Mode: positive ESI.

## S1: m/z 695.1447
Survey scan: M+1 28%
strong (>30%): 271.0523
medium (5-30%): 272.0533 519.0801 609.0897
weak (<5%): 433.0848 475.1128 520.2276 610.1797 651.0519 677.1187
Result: Tentative composition C30H31O19+. This scan alone may not settle the call. tR 45.3 min. CE 35.

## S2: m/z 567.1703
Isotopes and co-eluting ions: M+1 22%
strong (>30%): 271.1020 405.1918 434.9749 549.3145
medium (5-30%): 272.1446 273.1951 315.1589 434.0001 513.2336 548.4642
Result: Tentative composition C26H31O14+. Much of the strong signal is not assigned to this ion. tR 45.3 min. CE 35.

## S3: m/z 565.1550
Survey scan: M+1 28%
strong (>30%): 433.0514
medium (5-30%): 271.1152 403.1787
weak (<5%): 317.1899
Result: The ion is C26H29O14+. This scan alone may not settle the call. tR 45.5 min. CE 35.

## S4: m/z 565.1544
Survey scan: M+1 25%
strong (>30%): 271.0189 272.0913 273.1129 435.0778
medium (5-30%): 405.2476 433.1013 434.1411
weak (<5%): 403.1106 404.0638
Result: Tentative composition C26H29O14+. This scan alone may not settle the call. tR 45.8 min. CE 35.

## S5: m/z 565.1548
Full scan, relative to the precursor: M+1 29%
strong (>30%): 433.0612 [C16H17O14+ loss of C10H12]
medium (5-30%): 271.1421 317.1511 403.1469
Result: The ion is C26H29O14+. This scan alone may not settle the call. tR 45.5 min. CE 35.
Structure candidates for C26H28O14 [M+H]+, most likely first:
Apiin, O=c1cc(-c2ccc(O)cc2)oc2cc(OC3OC(CO)C(O)C(O)C3OC3OCC(O)(CO)C3O)cc(O)c12 0.30
none of these 0.70

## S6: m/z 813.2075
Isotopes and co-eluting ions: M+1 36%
strong (>30%): 271.0358 519.1044 [C13H27O21+] 651.1014 [C24H27O21+ loss of C11H14O]
medium (5-30%): 433.1477 [C22H25O9+]
weak (<5%): 403.0704 565.1988
Result: The ion is C35H41O22+. This scan alone may not settle the call. tR 45.3 min. CE 35.

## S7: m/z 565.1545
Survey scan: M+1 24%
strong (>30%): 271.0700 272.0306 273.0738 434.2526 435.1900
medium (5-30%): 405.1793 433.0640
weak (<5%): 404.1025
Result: The ion is C26H29O14+. This scan alone may not settle the call. Much of the strong signal is not assigned to this ion. tR 45.8 min. CE 35.

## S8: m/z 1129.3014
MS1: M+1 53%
strong (>30%): 588.1704 603.2152 631.0667 [C13H27O28+] 681.2844
Result: Tentative composition C52H57O28+. tR 45.9 min. CE 35.

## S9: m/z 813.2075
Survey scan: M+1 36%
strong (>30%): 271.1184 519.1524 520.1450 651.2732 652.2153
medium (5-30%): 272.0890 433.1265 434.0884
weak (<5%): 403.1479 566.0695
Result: The ion is C35H41O22+. This scan alone may not settle the call. tR 45.3 min. CE 35.

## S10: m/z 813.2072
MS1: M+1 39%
strong (>30%): 271.0679 519.1198 [C17H27O18+] 520.1539 [C32H24O7+•] 652.1310
medium (5-30%): 272.0195 434.1044 651.1422 [C25H31O20+ loss of C10H10O2]
weak (<5%): 404.1197 433.0807 [C13H21O16+] 682.1945
Result: The ion is C35H41O22+. This scan alone may not settle the call. tR 45.4 min. CE 35.

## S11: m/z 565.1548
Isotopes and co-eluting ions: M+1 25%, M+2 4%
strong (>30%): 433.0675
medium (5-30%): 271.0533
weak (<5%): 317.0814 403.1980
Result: The ion is C26H29O14+. This scan alone may not settle the call. Much of the strong signal is not assigned to this ion. tR 45.5 min. CE 35.

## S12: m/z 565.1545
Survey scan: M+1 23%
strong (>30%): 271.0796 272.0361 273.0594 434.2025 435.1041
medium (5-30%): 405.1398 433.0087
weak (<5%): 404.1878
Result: The ion is C26H29O14+. This scan alone may not settle the call. tR 45.8 min. CE 35.

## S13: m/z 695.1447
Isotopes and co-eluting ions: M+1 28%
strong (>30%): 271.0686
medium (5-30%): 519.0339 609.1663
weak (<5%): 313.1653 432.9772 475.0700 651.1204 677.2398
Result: Tentative composition C30H31O19+. This scan alone may not settle the call. tR 45.3 min. CE 35.

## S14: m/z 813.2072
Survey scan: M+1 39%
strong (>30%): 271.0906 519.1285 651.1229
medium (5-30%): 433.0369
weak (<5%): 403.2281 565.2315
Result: The ion is C35H41O22+. This scan alone may not settle the call. Much of the strong signal is not assigned to this ion. tR 45.3 min. CE 35.

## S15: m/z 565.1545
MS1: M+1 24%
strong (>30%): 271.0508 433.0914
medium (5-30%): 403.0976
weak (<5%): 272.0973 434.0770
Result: The ion is C26H29O14+. This scan alone may not settle the call. Much of the strong signal is not assigned to this ion. tR 45.7 min. CE 35.

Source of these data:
Listed for the study as a whole: Petroselinum crispum, blank sample
Acquired on: LTQ-FT (Thermo Fisher Scientific)
This injection: tissue: shoot; organism: Petroselinum crispum; treatment: greenhouse grown
Title: LC-MS analysis of parsley
